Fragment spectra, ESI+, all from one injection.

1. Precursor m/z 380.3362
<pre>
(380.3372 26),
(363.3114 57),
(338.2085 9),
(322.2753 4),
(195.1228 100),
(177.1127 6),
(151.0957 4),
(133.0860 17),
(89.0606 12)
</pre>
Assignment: [M+NH4]+ of C20H42O5; probably 3,6,9,12-Tetraoxatetracosan-1-ol, CCCCCCCCCCCCOCCOCCOCCOCCO or a near isomer. Likely class: Organooxygen compounds. Estimated probability 0.79. RT = 1.9 min.
Assigned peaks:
  195.1228: C8H19O5+
  363.3114: C20H43O5+ (loss of NH3)
  380.3372: C20H46NO5+ precursor
Candidates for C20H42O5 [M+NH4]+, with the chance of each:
  3,6,9,12-Tetraoxatetracosan-1-ol, CCCCCCCCCCCCOCCOCCOCCOCCO: 79%
  2-[2-[2-[2-(3-methylundecoxy)ethoxy]ethoxy]ethoxy]ethanol, CCCCCCCCC(C)CCOCCOCCOCCOCCO: 4%
  something else: 17%

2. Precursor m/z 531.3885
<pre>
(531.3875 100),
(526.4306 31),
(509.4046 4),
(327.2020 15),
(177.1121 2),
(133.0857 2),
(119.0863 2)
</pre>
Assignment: The ion is C27H56NaO8+. Another ion of the same compound would help confirm this. RT = 2.0 min

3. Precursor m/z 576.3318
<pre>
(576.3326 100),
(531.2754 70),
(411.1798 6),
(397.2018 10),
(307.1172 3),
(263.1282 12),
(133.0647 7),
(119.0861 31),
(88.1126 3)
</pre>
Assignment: Candidate ion formulas, none certain: C28H51NO9P+ (score 0.15, explains 92%). Precursor loses C2H7N to 531.2754. Low-mass fragments fit 119.0861 C9H11+. RT = 2.1 min

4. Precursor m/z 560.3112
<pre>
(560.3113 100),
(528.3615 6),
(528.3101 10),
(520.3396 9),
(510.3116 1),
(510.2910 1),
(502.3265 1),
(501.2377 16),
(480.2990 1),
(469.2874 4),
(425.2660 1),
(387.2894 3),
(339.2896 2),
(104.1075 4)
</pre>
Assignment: Likely the lipid LPC 18:1 (C26H52NO7P, [M+K]+). A better scan would help confirm this. Estimated probability 0.74. RT = 1.8 min.
Assigned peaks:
  104.1075: C5H14NO+
  339.2896: C21H39O3+
  387.2894: C25H39O3+
  469.2874: C24H47KO4P+ (loss of C2H5NO3)
  480.2990: C25H48KNO3P+ (loss of CH4O4)
  501.2377: C23H43KO7P+ (loss of C3H9N)
  502.3265: C26H49NO6P+ (loss of H3KO)
  520.3396: C26H51NO7P+ (loss of HK)
  560.3113: C26H52KNO7P+ precursor

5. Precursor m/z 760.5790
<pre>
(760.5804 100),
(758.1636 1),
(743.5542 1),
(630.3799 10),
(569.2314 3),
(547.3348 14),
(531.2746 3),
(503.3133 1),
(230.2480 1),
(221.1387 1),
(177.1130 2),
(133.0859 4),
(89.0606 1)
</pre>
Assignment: Tentative composition C38H82NO13+. This spectrum alone may not be enough to confirm it. Estimated probability 0.64. RT = 2.2 min.
Assigned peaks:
  89.0606: C4H9O2+
  133.0859: C6H13O3+
  177.1130: C8H17O4+
  221.1387: C10H21O5+
  230.2480: C14H32NO+
  547.3348: C24H51O13+
  743.5542: C38H79O13+ (loss of NH3)
  760.5804: C38H82NO13+ precursor
Candidates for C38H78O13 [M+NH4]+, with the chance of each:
  CCCCCCCCCCCCCCOCCOCCOCCOCCOCCOCCOCCOCCOCCOCCOCCOCCO: 19%
  something else: 81%

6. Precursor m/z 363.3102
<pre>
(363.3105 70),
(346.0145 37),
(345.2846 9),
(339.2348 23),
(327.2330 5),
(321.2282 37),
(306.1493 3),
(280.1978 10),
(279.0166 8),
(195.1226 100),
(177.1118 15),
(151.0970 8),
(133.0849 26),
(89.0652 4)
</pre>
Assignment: C20H43O5+; most likely C20H42O5 as [M+H]+. No structure assigned. Likely class: Organooxygen compounds. A better scan would help confirm this. Estimated probability 0.91. RT = 1.8 min.
Assigned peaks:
  151.0970: C6H15O4+
  195.1226: C8H19O5+
  363.3105: C20H43O5+ precursor
Candidates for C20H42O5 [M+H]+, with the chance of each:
  3,6,9,12-Tetraoxatetracosan-1-ol, CCCCCCCCCCCCOCCOCCOCCOCCO: 30%
  2-[2-[2-(2-dodecan-2-yloxyethoxy)ethoxy]ethoxy]ethanol, CCCCCCCCCCC(C)OCCOCCOCCOCCO: 7%
  something else: 63%

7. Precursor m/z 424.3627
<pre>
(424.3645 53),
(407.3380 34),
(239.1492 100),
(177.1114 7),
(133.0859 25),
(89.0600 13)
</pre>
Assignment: [M+NH4]+ of C22H46O6; probably Laureth-5, CCCCCCCCCCCCOCCOCCOCCOCCOCCO or a near isomer. Likely class: Organooxygen compounds. Estimated probability 0.78. RT = 1.8 min.
Assigned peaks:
  239.1492: C10H23O6+
  407.3380: C22H47O6+ (loss of NH3)
  424.3645: C22H50NO6+ precursor
Candidates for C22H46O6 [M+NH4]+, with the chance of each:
  Laureth-5, CCCCCCCCCCCCOCCOCCOCCOCCOCCO: 78%
  CCCCCCCCCCC(C)OCCOCCOCCOCCOCCO: 4%
  something else: 18%

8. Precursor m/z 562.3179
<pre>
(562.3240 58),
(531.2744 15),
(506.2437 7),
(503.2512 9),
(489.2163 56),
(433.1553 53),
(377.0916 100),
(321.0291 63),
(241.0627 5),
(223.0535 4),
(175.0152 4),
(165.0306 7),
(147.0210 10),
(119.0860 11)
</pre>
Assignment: Precursor loses CH5N to 531.2744. Low-mass fragments fit 119.0860 C9H11+. RT = 2.1 min

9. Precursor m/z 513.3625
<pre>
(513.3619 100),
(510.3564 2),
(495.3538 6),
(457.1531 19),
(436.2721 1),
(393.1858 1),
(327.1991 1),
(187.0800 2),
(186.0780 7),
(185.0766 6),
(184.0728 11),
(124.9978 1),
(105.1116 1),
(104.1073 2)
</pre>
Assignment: Precursor loses H2O to 495.3538. Low-mass fragments fit 104.1073 C5H14NO+. RT = 2.0 min

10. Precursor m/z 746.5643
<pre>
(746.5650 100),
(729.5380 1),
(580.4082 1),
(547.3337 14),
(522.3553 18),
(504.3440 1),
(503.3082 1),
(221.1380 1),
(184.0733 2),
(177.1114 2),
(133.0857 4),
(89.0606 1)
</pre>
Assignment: Tentative composition C37H80NO13+. This spectrum alone may not be enough to confirm it. Estimated probability 0.70. RT = 1.8 min.
Assigned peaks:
  89.0606: C4H9O2+
  133.0857: C6H13O3+
  177.1114: C8H17O4+
  221.1380: C10H21O5+
  547.3337: C24H51O13+
  729.5380: C37H77O13+ (loss of NH3)
  746.5650: C37H80NO13+ precursor
Candidates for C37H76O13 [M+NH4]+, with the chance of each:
  CCCCCCCCCCCCCOCCOCCOCCOCCOCCOCCOCCOCCOCCOCCOCCOCCO: 20%
  something else: 80%

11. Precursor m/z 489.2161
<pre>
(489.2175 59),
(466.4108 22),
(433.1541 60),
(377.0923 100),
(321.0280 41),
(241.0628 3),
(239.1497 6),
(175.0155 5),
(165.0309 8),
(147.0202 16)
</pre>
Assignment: Tentative composition C23H39O7P2+. Another ion of the same compound would help confirm this. Estimated probability 0.74. RT = 2.1 min.
Assigned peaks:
  147.0202: C5H8O3P+
  165.0309: C5H10O4P+
  175.0155: C6H8O4P+
  321.0280: C11H15O7P2+
  377.0923: C15H23O7P2+
  433.1541: C19H31O7P2+ (loss of C4H8)
  489.2175: C23H39O7P2+ precursor

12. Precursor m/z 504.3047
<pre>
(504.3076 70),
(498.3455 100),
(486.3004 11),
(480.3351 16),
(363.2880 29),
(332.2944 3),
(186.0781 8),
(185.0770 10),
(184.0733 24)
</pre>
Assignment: Tentative composition C25H47NO7P+. RT = 1.7 min

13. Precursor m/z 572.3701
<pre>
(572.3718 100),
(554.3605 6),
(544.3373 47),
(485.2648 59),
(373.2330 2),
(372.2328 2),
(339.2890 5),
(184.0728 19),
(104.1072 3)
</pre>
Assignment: C30H55NO7P+; most likely C30H54NO7P as [M+H]+. No structure assigned. Likely class: Glycerophospholipids. Estimated probability 0.86. RT = 1.9 min.
Assigned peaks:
  104.1072: C5H14NO+
  184.0728: C5H15NO4P+
  339.2890: C21H39O3+
  485.2648: C25H42O7P+ (loss of C5H13N)
  544.3373: C28H51NO7P+ (loss of C2H4)
  554.3605: C30H53NO6P+ (loss of H2O)
  572.3718: C30H55NO7P+ precursor

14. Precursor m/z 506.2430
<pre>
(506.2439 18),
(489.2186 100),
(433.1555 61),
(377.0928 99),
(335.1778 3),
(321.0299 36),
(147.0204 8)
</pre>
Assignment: C23H42NO7P2+; most likely C23H38O7P2 as [M+NH4]+. No structure assigned. Estimated probability 0.81. RT = 2.1 min.
Assigned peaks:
  147.0204: C5H8O3P+
  321.0299: C11H15O7P2+
  377.0928: C15H23O7P2+
  433.1555: C19H31O7P2+ (loss of C4H11N)
  489.2186: C23H39O7P2+ (loss of NH3)
  506.2439: C23H42NO7P2+ precursor
Candidates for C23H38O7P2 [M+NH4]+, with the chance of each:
  CC(C)(C)c1cc(C(C)(C)C)c(OP2OCC3(CO2)COP(=O)(O)OC3)c(C(C)(C)C)c1 (in silico): 18%
  something else: 82%

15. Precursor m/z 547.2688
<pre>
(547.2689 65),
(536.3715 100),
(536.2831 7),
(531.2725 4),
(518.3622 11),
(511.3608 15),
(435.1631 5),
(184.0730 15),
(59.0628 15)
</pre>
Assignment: Tentative composition C25H45N2O7P2+. Another ion of the same compound would help confirm this. Much of the strong signal is not assigned to this ion. RT = 2.1 min

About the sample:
Sample origin: Mus musculus
Study design: Mouse dams were fed control, Mediterranean or Western high-fat diets, with or without bisphenol A, before and during pregnancy and lactation. Offspring were weaned onto control diet and their plasma was profiled by untargeted LC-MS at 10 months. The study asks whether prenatal diet affects metabolic programming.
Time: 10 months
Treatment: maternal Mediterranean high-fat diet, no BPA
Material: plasma
Project: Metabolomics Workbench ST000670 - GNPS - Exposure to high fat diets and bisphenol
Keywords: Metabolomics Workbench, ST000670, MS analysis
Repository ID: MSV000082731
